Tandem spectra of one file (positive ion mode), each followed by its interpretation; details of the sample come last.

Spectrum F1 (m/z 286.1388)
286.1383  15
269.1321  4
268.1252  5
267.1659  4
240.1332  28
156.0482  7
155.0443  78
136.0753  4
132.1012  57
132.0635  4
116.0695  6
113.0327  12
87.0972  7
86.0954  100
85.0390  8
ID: Ion C12H20N3O5+, likely [M+H]+ of C12H19N3O5; structure open. Likely class: Carboxylic acids and derivatives. Retention time: 137 s.
Peak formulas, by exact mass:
286.1383 C12H20N3O5+ (precursor)
240.1332 C11H18N3O3+ (CH2O2 lost)
155.0443 C6H7N2O3+ (C6H13NO2 lost)
136.0753 C8H10NO+ (C4H10N2O4 lost)
132.1012 C6H14NO2+ (C6H6N2O3 lost)
116.0695 C5H10NO2+ (C7H10N2O3 lost)
113.0327 C4H5N2O2+ (C8H15NO3 lost)
86.0954 C5H12N+
85.0390 C3H5N2O+
Candidates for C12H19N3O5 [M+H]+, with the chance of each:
CC(C)CC(NC(=O)CCC1NC(=O)NC1=O)C(=O)O (26%)
something else (74%)

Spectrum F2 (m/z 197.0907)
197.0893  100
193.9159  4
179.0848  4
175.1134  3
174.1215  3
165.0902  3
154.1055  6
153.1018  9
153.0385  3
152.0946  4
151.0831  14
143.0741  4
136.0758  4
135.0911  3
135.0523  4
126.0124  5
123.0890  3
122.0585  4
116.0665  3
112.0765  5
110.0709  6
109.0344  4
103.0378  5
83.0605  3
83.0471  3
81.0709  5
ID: Composition C9H13N2O3+; not identified further. A better scan would help confirm this. Retention time: 138 s.

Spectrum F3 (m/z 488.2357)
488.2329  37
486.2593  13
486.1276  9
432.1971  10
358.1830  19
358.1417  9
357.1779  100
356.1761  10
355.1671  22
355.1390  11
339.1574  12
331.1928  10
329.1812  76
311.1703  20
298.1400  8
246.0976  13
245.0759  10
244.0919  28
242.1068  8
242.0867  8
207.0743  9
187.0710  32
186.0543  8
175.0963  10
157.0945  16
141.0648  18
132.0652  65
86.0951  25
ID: Tentative composition C24H34N5O4S+. A better scan would help confirm this. Retention time: 138 s.
Peak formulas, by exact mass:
488.2329 C24H34N5O4S+ (precursor)
357.1779 C20H25N2O4+ (C4H9N3S lost)
355.1671 C17H27N2O4S+ (C7H7N3 lost)
246.0976 C11H12N5O2+
242.0867 C8H12N5O4+
207.0743 C10H11N2O3+
187.0710 C7H11N2O4+
141.0648 C6H9N2O2+
132.0652 C5H10NO3+
86.0951 C5H12N+
Candidates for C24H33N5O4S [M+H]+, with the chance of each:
Cc1ncsc1-c1ccc(CNC(=O)C2CC(O)CN2C(=O)C(NC(=O)CN)C(C)(C)C)cc1 (25%)
something else (75%)

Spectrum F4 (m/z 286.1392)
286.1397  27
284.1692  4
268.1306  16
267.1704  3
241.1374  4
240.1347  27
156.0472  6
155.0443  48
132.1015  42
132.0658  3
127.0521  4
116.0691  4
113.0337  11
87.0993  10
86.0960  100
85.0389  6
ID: Ion C12H20N3O5+, likely [M+H]+ of C12H19N3O5; structure open. Likely class: Carboxylic acids and derivatives. Retention time: 138 s.
Peak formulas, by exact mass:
286.1397 C12H20N3O5+ (precursor)
155.0443 C6H7N2O3+ (C6H13NO2 lost)
132.1015 C6H14NO2+ (C6H6N2O3 lost)
116.0691 C5H10NO2+ (C7H10N2O3 lost)
113.0337 C4H5N2O2+ (C8H15NO3 lost)
86.0960 C5H12N+
85.0389 C3H5N2O+
Candidates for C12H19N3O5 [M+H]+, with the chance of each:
CC(C)CC(NC(=O)CCC1NC(=O)NC1=O)C(=O)O (26%)
something else (74%)

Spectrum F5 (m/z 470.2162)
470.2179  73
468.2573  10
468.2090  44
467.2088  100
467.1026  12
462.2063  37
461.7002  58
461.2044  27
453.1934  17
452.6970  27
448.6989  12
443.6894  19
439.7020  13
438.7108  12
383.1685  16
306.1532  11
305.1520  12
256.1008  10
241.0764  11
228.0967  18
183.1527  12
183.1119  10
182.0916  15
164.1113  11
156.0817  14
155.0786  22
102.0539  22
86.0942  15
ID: Small ions: 102.0539 C4H8NO2+. Retention time: 139 s.

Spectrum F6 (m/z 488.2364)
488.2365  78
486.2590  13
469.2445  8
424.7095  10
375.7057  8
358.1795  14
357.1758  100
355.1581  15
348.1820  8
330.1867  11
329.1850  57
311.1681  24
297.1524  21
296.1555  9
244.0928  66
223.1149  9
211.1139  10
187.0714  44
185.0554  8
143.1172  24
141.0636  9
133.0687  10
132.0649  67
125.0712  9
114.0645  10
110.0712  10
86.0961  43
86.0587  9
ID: Small ions: 132.0649 C5H10NO3+, 125.0712 C6H9N2O+, 114.0645 C4H8N3O+, 86.0961 C5H12N+, 86.0587 C4H8NO+. Possible markers: 86.0961 (leucine or isoleucine immonium). Retention time: 139 s.

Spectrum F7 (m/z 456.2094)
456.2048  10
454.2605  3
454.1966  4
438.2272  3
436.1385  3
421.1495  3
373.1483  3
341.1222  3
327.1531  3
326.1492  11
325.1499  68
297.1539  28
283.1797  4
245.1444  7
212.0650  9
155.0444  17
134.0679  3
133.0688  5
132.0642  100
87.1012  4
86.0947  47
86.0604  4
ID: Small ions: 132.0642 C5H10NO3+, 86.0947 C5H12N+. Possible markers: 86.0947 (leucine or isoleucine immonium). Retention time: 140 s.

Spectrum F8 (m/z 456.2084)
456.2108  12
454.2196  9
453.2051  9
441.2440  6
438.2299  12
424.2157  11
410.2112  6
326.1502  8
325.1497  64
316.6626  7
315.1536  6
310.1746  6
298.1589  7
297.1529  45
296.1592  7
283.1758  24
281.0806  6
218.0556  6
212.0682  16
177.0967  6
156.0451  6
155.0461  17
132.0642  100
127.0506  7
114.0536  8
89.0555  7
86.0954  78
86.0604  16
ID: Small ions: 132.0642 C5H10NO3+, 86.0954 C5H12N+, 86.0604 C4H8NO+. Possible markers: 86.0954 (leucine or isoleucine immonium). Retention time: 141 s.

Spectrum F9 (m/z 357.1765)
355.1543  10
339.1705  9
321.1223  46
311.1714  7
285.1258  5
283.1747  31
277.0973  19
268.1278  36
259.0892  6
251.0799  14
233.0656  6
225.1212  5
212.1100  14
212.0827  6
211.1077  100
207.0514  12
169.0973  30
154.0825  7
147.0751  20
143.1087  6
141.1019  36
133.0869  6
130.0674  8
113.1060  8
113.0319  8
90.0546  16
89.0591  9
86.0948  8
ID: Ion C15H25N4O6+, likely [M+H]+ of C15H24N4O6; structure open. A better scan would help confirm this. Retention time: 141 s.
Peak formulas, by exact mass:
311.1714 C14H23N4O4+ (CH2O2 lost)
283.1747 C13H23N4O3+ (C2H2O3 lost)
268.1278 C12H18N3O4+ (C3H7NO2 lost)
259.0892 C10H15N2O6+ (C5H10N2 lost)
225.1212 C11H17N2O3+ (C4H8N2O3 lost)
211.1077 C10H15N2O3+ (C5H10N2O3 lost)
207.0514 C10H9NO4+•
169.0973 C8H13N2O2+ (C7H12N2O4 lost)
147.0751 C5H11N2O3+
141.1019 C7H13N2O+
113.1060 C6H13N2+
90.0546 C3H8NO2+
89.0591 C4H9O2+
86.0948 C5H12N+

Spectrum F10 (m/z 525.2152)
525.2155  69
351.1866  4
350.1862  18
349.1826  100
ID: Ion C20H38NaO14+, likely [M+Na]+ of C20H38O14; structure open. A better scan would help confirm this. Retention time: 146 s.
Candidates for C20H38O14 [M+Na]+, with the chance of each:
O=C(O)C1OC(OCCOCCOCCOCCOCCOCCOCCO)C(O)C(O)C1O (in silico) (12%)
something else (88%)

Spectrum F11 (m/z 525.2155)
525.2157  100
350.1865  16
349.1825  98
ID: Ion C20H38NaO14+, likely [M+Na]+ of C20H38O14; structure open. Retention time: 146 s.
Candidates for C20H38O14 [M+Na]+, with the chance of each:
O=C(O)C1OC(OCCOCCOCCOCCOCCOCCOCCO)C(O)C(O)C1O (in silico) (16%)
something else (84%)

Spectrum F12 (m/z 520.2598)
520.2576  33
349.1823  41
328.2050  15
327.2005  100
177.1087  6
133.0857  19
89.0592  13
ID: Ion C20H42NO14+, likely [M+NH4]+ of C20H38O14; structure open. This ion alone may not settle the call. Retention time: 146 s.
Peak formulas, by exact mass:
520.2576 C20H42NO14+ (precursor)
327.2005 C14H31O8+ (C6H11NO6 lost)
133.0857 C6H13O3+
89.0592 C4H9O2+

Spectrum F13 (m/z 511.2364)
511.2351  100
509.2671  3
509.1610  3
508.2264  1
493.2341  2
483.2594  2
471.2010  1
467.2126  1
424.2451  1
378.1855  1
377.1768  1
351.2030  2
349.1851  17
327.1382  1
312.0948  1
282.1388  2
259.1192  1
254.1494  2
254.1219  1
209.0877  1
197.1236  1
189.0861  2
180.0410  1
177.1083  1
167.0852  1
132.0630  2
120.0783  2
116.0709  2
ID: Ion C20H40NaO13+, likely [M+Na]+ of C20H40O13; structure open. Likely class: Organooxygen compounds. This ion alone may not settle the call. Retention time: 147 s.
Peak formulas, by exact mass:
511.2351 C20H40NaO13+ (precursor)
349.1851 C16H29O8+ (C4H11NaO5 lost)
254.1494 C14H22O4+•
167.0852 C13H11+

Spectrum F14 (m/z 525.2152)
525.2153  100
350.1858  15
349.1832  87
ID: Ion C20H38NaO14+, likely [M+Na]+ of C20H38O14; structure open. Retention time: 147 s.
Candidates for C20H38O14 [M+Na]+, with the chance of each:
O=C(O)C1OC(OCCOCCOCCOCCOCCOCCOCCO)C(O)C(O)C1O (in silico) (16%)
something else (84%)

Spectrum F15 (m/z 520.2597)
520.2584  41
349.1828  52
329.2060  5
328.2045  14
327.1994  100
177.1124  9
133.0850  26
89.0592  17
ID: Ion C20H42NO14+, likely [M+NH4]+ of C20H38O14; structure open. This ion alone may not settle the call. Retention time: 147 s.
Peak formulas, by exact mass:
520.2584 C20H42NO14+ (precursor)
327.1994 C14H31O8+ (C6H11NO6 lost)
133.0850 C6H13O3+
89.0592 C4H9O2+

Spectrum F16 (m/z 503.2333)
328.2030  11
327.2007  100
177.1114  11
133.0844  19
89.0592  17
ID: Ion C20H39O14+, likely [M+H]+ of C20H38O14; structure open. This ion alone may not settle the call. Retention time: 148 s.
Peak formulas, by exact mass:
327.2007 C14H31O8+ (C6H8O6 lost)
177.1114 C8H17O4+
133.0844 C6H13O3+
89.0592 C4H9O2+

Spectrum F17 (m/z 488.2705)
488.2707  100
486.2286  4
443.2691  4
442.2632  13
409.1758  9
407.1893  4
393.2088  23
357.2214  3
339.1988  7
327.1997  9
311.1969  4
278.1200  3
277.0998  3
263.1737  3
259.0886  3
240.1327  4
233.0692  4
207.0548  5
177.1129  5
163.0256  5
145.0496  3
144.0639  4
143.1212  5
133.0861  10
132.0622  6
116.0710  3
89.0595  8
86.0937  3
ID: Tentative composition C20H42NO12+. This ion alone may not settle the call. Retention time: 148 s.
Peak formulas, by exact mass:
488.2707 C20H42NO12+ (precursor)
442.2632 C19H40NO10+ (CH2O2 lost)
407.1893 C18H31O10+ (C2H11NO2 lost)
393.2088 C18H33O9+ (C2H9NO3 lost)
339.1988 C15H31O8+ (C5H11NO4 lost)
327.1997 C14H31O8+ (C6H11NO4 lost)
240.1327 C13H20O4+•
177.1129 C11H15NO+•
163.0256 C8H5NO3+•
145.0496 C6H9O4+
144.0639 C6H10NO3+
133.0861 C6H13O3+
116.0710 C5H10NO2+
89.0595 C4H9O2+

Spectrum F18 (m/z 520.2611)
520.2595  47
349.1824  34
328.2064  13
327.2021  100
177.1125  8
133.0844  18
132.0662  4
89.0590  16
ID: Tentative composition C20H42NO14+. This ion alone may not settle the call. Retention time: 148 s.
Peak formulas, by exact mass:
520.2595 C20H42NO14+ (precursor)
327.2021 C17H29NO5+•
133.0844 C6H13O3+
89.0590 C4H9O2+

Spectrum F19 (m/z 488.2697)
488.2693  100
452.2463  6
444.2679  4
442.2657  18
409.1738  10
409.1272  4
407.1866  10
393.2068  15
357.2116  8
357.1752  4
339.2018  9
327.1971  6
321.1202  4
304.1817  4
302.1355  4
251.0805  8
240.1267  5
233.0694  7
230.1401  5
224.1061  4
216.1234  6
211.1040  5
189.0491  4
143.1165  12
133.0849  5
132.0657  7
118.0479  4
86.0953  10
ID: Tentative composition C20H42NO12+. This ion alone may not settle the call. Retention time: 148 s.

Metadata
Source: Homo sapiens
Acquired on: maXis impact HD
This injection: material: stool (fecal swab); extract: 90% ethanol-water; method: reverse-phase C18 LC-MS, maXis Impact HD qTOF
Project: American Gut Phase 1 - Metabolomics
